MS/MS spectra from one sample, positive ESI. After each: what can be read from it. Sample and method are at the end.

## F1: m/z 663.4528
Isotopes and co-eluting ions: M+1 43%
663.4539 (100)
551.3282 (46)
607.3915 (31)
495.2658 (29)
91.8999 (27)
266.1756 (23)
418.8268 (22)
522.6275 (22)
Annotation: Tentatively Tris(2,4-di-tert-butylphenyl)phosphate, CC(C)(C)c1ccc(OP(=O)(Oc2ccc(C(C)(C)C)cc2C(C)(C)C)Oc2ccc(C(C)(C)C)cc2C(C)(C)C)c(C(C)(C)C)c1 or a related isomer (C42H63O4P, [M+H]+). Confidence 0.63. Observed at 22.8 min. Energy setting: 21.
Annotated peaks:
495.2658 C30H40O4P+
551.3282 C34H48O4P+
607.3915 C38H56O4P+ (loss of C4H8)
663.4539 C42H64O4P+ precursor
Chance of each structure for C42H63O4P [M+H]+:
Tris(2,4-di-tert-butylphenyl)phosphate, CC(C)(C)c1ccc(OP(=O)(Oc2ccc(C(C)(C)C)cc2C(C)(C)C)Oc2ccc(C(C)(C)C)cc2C(C)(C)C)c(C(C)(C)C)c1: 0.28
none of these: 0.72

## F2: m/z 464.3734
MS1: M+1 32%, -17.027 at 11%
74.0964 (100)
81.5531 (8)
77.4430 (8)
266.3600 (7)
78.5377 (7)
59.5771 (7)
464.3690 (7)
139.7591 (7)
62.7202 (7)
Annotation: Tentative composition C28H50NO4+. A better scan would help confirm this. Confidence 0.87. Observed at 22.7 min. Energy setting: 21.
Annotated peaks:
74.0964 C4H12N+
464.3690 C28H50NO4+ precursor

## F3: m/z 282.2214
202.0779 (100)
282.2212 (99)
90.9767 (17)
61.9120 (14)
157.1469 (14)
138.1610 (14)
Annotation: Tentative composition C20H28N+. Some main peaks are unassigned, so the spectrum may be mixed. Observed at 22.8 min. Energy setting: 21.

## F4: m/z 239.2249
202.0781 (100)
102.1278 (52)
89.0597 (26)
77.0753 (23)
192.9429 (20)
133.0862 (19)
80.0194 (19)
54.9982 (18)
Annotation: No confident formula. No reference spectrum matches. The spectrum may be mixed. Observed at 22.9 min. Energy setting: 21.

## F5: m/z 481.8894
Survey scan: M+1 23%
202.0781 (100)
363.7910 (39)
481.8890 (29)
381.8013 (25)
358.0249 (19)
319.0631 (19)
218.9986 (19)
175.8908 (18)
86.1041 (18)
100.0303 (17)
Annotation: Likely inorganic or metal-containing ion. A better scan would help confirm this. Confidence 0.78. Observed at 22.8 min. Energy setting: 21.

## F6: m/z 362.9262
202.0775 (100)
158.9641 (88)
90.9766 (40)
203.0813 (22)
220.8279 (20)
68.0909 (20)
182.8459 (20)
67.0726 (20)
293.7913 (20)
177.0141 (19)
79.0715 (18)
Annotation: Reads as salt cluster ion (C5H5O10Na6+). Confidence 0.86. Observed at 22.8 min. Energy setting: 21.

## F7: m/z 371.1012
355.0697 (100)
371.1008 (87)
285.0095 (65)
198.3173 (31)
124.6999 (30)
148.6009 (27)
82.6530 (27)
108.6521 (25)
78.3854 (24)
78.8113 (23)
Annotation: Likely siloxane background ion. A better scan would help confirm this. Confidence 0.93. Observed at 22.8 min. Energy setting: 21.

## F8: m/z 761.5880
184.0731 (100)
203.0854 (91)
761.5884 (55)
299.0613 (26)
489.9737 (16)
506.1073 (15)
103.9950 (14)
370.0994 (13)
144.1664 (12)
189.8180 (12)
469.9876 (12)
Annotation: Probably PC 34:1, C42H82NO8P, as [M+H]+. What was isolated is the M+1 isotope of that ion. Confidence 0.76. The spectrum may be mixed. Observed at 22.8 min. Energy setting: 21.

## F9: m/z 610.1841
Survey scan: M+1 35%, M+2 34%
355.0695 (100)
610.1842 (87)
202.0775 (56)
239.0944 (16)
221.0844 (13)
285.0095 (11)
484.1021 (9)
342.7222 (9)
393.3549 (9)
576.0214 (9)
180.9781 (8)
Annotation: Likely siloxane background ion. Confidence 0.95. Observed at 22.9 min. Energy setting: 21.

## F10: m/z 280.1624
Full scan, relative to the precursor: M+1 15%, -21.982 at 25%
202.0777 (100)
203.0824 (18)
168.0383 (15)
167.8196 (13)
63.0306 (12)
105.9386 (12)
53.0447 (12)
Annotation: The ion is C16H23O4+. What was isolated is the M+1 isotope of that ion. Observed at 22.9 min. Energy setting: 21.

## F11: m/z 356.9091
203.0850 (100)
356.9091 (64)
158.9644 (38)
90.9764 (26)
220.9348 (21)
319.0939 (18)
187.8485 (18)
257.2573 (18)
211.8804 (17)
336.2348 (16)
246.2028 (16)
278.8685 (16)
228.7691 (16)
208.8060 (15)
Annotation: Likely inorganic or metal-containing ion. Confidence 0.80. Observed at 22.9 min. Energy setting: 21.

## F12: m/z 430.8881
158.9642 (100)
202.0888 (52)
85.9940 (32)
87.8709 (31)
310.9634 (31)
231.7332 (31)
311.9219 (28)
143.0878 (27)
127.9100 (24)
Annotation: Likely inorganic or metal-containing ion. Confidence 0.65. The spectrum may be mixed. Observed at 22.7 min. Energy setting: 21.

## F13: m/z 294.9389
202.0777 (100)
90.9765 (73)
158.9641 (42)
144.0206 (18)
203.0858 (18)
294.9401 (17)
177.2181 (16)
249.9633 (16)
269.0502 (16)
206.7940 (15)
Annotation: Reads as salt cluster ion (C4O4F6Na3+). Confidence 0.95. The spectrum may be mixed. Observed at 22.8 min. Energy setting: 21.

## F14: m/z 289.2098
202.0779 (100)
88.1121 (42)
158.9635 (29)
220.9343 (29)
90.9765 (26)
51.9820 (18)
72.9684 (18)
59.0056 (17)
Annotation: Likely inorganic or metal-containing ion. A better scan would help confirm this. Confidence 0.78. The spectrum may be mixed. Observed at 22.9 min. Energy setting: 21.

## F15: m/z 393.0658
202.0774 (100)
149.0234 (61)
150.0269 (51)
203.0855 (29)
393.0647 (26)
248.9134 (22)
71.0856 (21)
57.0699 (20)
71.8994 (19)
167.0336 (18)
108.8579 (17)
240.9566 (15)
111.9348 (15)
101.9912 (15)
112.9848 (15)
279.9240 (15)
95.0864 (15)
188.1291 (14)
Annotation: No confident formula. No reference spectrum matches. The spectrum may be mixed. Observed at 22.8 min. Energy setting: 21.

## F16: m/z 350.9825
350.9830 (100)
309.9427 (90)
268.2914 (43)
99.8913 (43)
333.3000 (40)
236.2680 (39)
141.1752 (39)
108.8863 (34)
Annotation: Likely inorganic or metal-containing ion. A better scan would help confirm this. Confidence 0.78. Observed at 22.8 min. Energy setting: 21.

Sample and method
Organism or sample type: Homo sapiens; human cytomegalovirus
Mass spectrometer: Thermo Orbitrap Exploris 240
This injection: time: 72 hours post infection; strain: primary human foreskin fibroblasts (HFF); treatment: HCMV infection with vehicle (water); method: positive mode, reversed phase C18; material: cultured primary fibroblast cells; dna synthesis inhibtor: H20 Time
Study: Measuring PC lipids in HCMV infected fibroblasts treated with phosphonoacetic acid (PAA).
